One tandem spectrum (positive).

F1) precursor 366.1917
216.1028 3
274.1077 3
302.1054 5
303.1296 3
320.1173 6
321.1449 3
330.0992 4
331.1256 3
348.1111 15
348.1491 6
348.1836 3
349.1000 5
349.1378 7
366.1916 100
Best ion formula, uncertain: C19H28NO6+. This scan alone may not settle the call. Observed at 42 s.

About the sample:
Source given for the study: environmental samples
Instrument: Q Exactive
Preparation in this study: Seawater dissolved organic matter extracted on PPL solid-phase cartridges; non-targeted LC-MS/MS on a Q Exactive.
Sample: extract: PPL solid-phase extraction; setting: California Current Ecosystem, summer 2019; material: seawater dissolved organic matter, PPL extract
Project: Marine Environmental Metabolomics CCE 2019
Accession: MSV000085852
